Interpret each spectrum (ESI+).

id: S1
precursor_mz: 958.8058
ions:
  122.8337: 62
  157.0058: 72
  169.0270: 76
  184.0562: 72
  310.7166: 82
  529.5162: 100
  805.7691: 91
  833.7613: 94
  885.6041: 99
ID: Tentative composition C59H108NO8+. A better scan would help confirm this. Eluted at 613 s. Collision energy 35.

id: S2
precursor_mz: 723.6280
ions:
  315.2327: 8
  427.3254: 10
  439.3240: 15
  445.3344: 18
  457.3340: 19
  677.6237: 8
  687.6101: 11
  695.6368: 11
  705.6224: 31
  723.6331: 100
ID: Losses from the precursor: CH2O2 to 677.6237. Eluted at 605 s. Collision energy 35.

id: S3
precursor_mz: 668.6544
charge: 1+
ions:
  264.2680: 23  # C18H34N+
  265.2519: 6  # C18H33O+
  282.2786: 29  # C18H36NO+
  300.2891: 21  # C18H38NO2+
  318.2996: 10  # C18H40NO3+
  368.3888: 12  # C24H50NO+
  632.6331: 14  # C42H82NO2+
  650.6434: 100  # C42H84NO3+
  668.6541: 36  # C42H86NO4+ (precursor)
ID: Probably Cer 42:0;O3, C42H85NO4, as [M+H]+. Confidence 0.72. Eluted at 609 s. Collision energy 35.

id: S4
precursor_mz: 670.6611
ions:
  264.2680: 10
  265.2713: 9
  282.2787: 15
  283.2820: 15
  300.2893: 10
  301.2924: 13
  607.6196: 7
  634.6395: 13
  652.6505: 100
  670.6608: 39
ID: Tentative composition C42H86NO4+. What was isolated is the M+2 isotope of that ion. Eluted at 608 s. Collision energy 35.

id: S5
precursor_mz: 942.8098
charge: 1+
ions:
  261.2207: 24  # C18H29O+
  463.3186: 24  # C31H43O3+
  556.2305: 22
  597.4853: 94  # C39H65O4+
  599.5026: 56  # C39H67O4+
  601.5179: 54  # C39H69O4+
  781.9297: 22
  791.6709: 25  # C49H91O7+
  861.7336: 26  # C57H97O5+
  879.7393: 100  # C57H99O6+
ID: Ion C59H108NO7+, likely [M+NH4]+ of C59H104O7; structure open. A better scan would help confirm this. Confidence 0.77. Eluted at 611 s. Collision energy 35.

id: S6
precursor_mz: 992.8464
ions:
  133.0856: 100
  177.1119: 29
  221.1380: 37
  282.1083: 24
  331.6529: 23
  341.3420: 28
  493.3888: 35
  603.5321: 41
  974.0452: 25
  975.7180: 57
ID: No annotation. Eluted at 606 s. Collision energy 35.

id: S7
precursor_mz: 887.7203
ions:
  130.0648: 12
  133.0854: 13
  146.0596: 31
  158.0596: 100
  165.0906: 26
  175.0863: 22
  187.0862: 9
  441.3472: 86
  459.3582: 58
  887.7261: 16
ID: Fragments with one fitting formula: 130.0648 C9H8N+. The spectrum may be mixed. Eluted at 609 s. Collision energy 35.

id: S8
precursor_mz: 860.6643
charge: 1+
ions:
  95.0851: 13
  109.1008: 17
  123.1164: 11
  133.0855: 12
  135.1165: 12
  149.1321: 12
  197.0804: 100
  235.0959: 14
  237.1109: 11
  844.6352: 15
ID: Fragments with one fitting formula: 149.1321 C11H17+, 135.1165 C10H15+, 123.1164 C9H15+, 109.1008 C8H13+, 95.0851 C7H11+. Eluted at 618 s. Collision energy 35.

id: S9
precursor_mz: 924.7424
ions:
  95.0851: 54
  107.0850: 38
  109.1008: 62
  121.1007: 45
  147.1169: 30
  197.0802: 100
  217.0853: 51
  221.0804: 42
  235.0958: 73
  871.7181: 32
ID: Fragments with one fitting formula: 147.1169 C11H15+, 121.1007 C9H13+, 109.1008 C8H13+, 107.0850 C8H11+, 95.0851 C7H11+. Eluted at 620 s. Collision energy 35.

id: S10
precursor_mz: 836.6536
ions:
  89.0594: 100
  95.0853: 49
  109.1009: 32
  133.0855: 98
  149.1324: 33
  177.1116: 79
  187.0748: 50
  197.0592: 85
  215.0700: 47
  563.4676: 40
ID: Fragments with one fitting formula: 149.1324 C11H17+, 109.1009 C8H13+, 95.0853 C7H11+, 89.0594 C4H9O2+. The spectrum may be mixed. Eluted at 621 s. Collision energy 35.

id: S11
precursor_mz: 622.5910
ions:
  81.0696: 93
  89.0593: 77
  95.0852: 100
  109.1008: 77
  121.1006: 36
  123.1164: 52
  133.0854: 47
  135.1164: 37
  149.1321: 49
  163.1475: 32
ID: Fragments with one fitting formula: 163.1475 C12H19+, 149.1321 C11H17+, 135.1164 C10H15+, 123.1164 C9H15+, 121.1006 C9H13+, 109.1008 C8H13+, 95.0852 C7H11+, 89.0593 C4H9O2+, 81.0696 C6H9+. Eluted at 609 s. Collision energy 35.

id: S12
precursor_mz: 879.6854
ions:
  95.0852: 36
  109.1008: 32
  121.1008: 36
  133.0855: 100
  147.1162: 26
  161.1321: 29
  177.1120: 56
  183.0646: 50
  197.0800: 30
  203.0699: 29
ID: Fragments with one fitting formula: 161.1321 C12H17+, 147.1162 C11H15+, 121.1008 C9H13+, 109.1008 C8H13+, 95.0852 C7H11+. The spectrum may be mixed. Eluted at 619 s. Collision energy 35.

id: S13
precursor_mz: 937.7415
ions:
  165.0906: 100  # C10H13O2+
  166.0936: 17
  427.3568: 32  # C29H47O2+
  428.3602: 34
  429.3713: 21  # C29H49O2+
  430.3756: 29
  578.8854: 13
  763.7092: 12
  874.7332: 15  # C56H99NaO5+•
  937.7396: 50  # C57H102NaO8+ (precursor)
ID: Tentative composition C57H102NaO8+. Eluted at 611 s. Collision energy 35.

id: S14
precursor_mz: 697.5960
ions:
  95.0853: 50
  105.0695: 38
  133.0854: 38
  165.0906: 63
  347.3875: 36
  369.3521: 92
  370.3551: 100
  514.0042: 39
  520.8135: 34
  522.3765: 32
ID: Tentative composition C45H78NO4+. What was isolated is the M+1 isotope of that ion. Eluted at 607 s. Collision energy 35.

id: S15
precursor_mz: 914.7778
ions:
  95.0851: 21  # C7H11+
  121.1007: 21  # C9H13+
  149.1319: 21  # C11H17+
  261.2207: 35  # C18H29O+
  467.3486: 20
  597.4860: 47  # C39H65O4+
  599.5010: 45  # C39H67O4+
  601.5186: 38  # C39H69O4+
  615.4987: 26  # C39H67O5+
  879.7401: 100  # C57H99O6+
ID: Tentative composition C57H104NO7+. Confidence 0.69. Eluted at 611 s. Collision energy 35.

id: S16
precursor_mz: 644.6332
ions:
  85.1009: 11  # C6H13+
  87.0437: 18  # C4H7O2+
  89.0594: 100
  133.0855: 88
  177.1116: 30
  264.2679: 100  # C18H34N+
  278.2835: 25  # C19H36N+
  459.2797: 79
  627.4670: 26
  644.6329: 24  # C43H82NO2+ (precursor)
ID: Tentative composition C43H82NO2+. This spectrum alone may not be enough to confirm it. Confidence 0.83. The spectrum may be mixed. Eluted at 610 s. Collision energy 35.

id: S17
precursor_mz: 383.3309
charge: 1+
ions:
  63.9509: 5
  81.0696: 19  # C6H9+
  95.0851: 7  # C7H11+
  107.0491: 4  # C7H7O+
  228.9088: 5
  238.1428: 5
  258.1336: 4
  313.8932: 4
  365.3200: 8  # C27H41+
  383.3311: 100  # C27H43O+ (precursor)
ID: Tentative composition C27H43O+. Confidence 0.71. Eluted at 618 s. Collision energy 35.
Candidates, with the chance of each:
- 3,5-cholestadien-7-one, CC(C)CCCC(C)C1CCC2C3C(=O)C=C4C=CCCC4(C)C3CCC12C as [M+H]+, p=0.30
- CC(C)CCCC(C)C1CCC2C3C(C=O)=C4C=CCCC4(C)C3CCC12C as [M+H]+, p=0.06
- 7-Oxocholesterol, CC(C)CCCC(C)C1CCC2C3C(=O)C=C4CC(O)CCC4(C)C3CCC12C as [M+H-H2O]+, p=0.03
- other, p=0.61

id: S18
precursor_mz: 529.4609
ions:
  89.0593: 11
  161.0957: 100  # C11H13O+
  179.1057: 8  # C11H15O2+
  203.1061: 28  # C13H15O2+
  217.1578: 15  # C15H21O+
  219.1738: 36  # C15H23O+
  235.1688: 40  # C15H23O2+
  259.1685: 12  # C17H23O2+
  487.4509: 22  # C33H59O2+
  529.4605: 82  # C35H61O3+ (precursor)
ID: Tentative composition C35H61O3+. Confidence 0.61. Eluted at 605 s. Collision energy 35.
Candidates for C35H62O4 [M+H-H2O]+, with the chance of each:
- CCCCCCCCCCCCCCCCCCOC(=O)CC(O)c1cc(C(C)(C)C)c(O)c(C(C)(C)C)c1, p=0.30
- other, p=0.70

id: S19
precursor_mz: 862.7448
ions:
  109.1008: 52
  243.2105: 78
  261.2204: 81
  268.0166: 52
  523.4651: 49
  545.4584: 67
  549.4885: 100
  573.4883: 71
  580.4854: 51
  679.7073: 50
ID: The ion is C53H100NO7+. A better scan would help confirm this. Eluted at 607 s. Collision energy 35.

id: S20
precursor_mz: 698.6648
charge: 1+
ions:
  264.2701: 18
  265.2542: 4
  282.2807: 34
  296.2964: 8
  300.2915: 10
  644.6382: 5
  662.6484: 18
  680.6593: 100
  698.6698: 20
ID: Tentative composition C43H88NO5+. A better scan would help confirm this. Eluted at 611 s. Collision energy 35.

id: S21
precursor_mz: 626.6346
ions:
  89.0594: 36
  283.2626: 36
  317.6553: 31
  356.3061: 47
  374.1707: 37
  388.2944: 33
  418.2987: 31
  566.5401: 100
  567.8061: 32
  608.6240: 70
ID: The ion is C40H82NO3+. What was isolated is the M+2 isotope of that ion. The spectrum may be mixed. Eluted at 619 s. Collision energy 35.

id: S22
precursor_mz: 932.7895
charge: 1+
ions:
  493.3915: 31  # C33H51NO2+•
  494.1531: 30
  520.1315: 31
  533.4188: 36  # C33H57O5+
  594.1673: 55
  603.5335: 85  # C39H71O4+
  615.4975: 100  # C39H67O5+
  631.4883: 43
  633.5048: 31  # C39H69O6+
  653.1803: 48
ID: The ion is C57H106NO8+. A better scan would help confirm this. Confidence 0.91. Eluted at 606 s. Collision energy 35.

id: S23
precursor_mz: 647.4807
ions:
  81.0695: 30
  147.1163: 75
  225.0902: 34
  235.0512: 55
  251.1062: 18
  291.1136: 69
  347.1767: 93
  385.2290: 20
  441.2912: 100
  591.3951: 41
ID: Fragments with one fitting formula: 147.1163 C11H15+, 81.0695 C6H9+. The spectrum may be mixed. Eluted at 605 s. Collision energy 35.

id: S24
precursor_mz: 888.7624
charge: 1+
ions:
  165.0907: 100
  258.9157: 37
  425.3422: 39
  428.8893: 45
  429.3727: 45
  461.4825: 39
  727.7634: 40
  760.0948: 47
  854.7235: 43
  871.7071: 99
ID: Tentative composition C55H102NO7+. A better scan would help confirm this. Some main peaks are unassigned, so the spectrum may be mixed. Eluted at 616 s. Collision energy 35.

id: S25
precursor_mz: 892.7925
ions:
  95.0851: 10  # C7H11+
  133.0856: 16
  165.0906: 100  # C10H13O2+
  166.0938: 25
  241.2166: 13
  343.7878: 9
  359.8531: 9
  427.3546: 17  # C29H47O2+
  428.3608: 25
  874.7519: 14
ID: Ion C55H106NO7+, likely [M+NH4]+ of C55H102O7; structure open. A better scan would help confirm this. Confidence 0.75. The spectrum may be mixed. Eluted at 620 s. Collision energy 35.

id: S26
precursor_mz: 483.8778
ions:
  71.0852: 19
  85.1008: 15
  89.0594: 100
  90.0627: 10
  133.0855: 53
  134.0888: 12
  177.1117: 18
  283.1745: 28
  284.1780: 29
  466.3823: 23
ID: Fragments with one fitting formula: 89.0594 C4H9O2+, 85.1008 C6H13+, 71.0852 C5H11+. The spectrum may be mixed. Eluted at 617 s. Collision energy 35.

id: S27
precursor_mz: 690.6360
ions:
  85.1008: 2  # C6H13+
  87.0437: 2  # C4H7O2+
  89.0593: 10
  90.0626: 1
  117.0904: 1  # C6H13O2+
  131.0695: 1  # C6H11O3+
  133.0854: 5
  177.1116: 2
  221.1382: 1
  690.6356: 100  # C42H85NNaO4+ (precursor)
ID: Tentatively the lipid Cer 42:0;O3 (C42H85NO4, [M+Na]+). This ion alone may not settle the call. Confidence 0.53. The spectrum may be mixed. Eluted at 609 s. Collision energy 35.

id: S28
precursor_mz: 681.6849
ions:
  87.0437: 19  # C4H7O2+
  89.0594: 100
  133.0855: 64
  177.1118: 26
  264.2679: 43  # C18H34N+
  326.3409: 13  # C21H44NO+
  496.2688: 22
  608.3927: 18
  618.6175: 30  # C41H80NO2+
  664.4551: 27
ID: Probably Cer 43:1;O2, C43H85NO3, as [M+NH4]+. Confidence 0.82. The spectrum may be mixed. Eluted at 616 s. Collision energy 35.

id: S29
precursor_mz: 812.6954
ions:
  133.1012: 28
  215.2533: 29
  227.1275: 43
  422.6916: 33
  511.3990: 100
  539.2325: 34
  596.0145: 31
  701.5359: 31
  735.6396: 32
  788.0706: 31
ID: Unassigned. Eluted at 613 s. Collision energy 35.

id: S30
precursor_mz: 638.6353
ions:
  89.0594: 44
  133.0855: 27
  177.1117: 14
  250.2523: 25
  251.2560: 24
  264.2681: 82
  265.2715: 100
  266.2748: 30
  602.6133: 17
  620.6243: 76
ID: The ion is C41H82NO3+. What was isolated is the M+2 isotope of that ion. The spectrum may be mixed. Eluted at 612 s. Collision energy 35.

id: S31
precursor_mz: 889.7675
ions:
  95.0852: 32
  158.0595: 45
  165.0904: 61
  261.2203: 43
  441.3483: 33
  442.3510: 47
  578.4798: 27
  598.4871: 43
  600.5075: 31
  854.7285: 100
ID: Tentative composition C55H102NO7+. What was isolated is the M+1 isotope of that ion. Eluted at 610 s. Collision energy 35.

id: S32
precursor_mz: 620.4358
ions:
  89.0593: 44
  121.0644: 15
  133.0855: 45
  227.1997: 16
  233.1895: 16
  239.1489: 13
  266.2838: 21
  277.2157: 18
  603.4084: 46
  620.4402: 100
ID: Losses from the precursor: NH3 to 603.4084. Fragments with one fitting formula: 121.0644 C8H9O+, 89.0593 C4H9O2+. Eluted at 617 s. Collision energy 35.

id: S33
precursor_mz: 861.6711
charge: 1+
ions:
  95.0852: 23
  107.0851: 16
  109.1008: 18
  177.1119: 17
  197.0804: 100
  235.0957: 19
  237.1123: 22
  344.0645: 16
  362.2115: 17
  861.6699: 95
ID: Fragments with one fitting formula: 109.1008 C8H13+, 107.0851 C8H11+, 95.0852 C7H11+. Eluted at 621 s. Collision energy 35.

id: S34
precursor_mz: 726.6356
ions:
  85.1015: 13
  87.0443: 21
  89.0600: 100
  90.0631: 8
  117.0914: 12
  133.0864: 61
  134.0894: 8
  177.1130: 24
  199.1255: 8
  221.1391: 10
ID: Fragments with one fitting formula: 89.0600 C4H9O2+, 87.0443 C4H7O2+, 85.1015 C6H13+. Eluted at 620 s. Collision energy 35.

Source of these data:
Source: Homo sapiens
MS platform: Obitrap ID-X Tribrid
This injection: material: tibial bone; time: 219 days post-mortem; decomposition stage: Skeletonised; clinical group: deceased body donor; method: reversed-phase C18, positive ESI, lipidomics
Project: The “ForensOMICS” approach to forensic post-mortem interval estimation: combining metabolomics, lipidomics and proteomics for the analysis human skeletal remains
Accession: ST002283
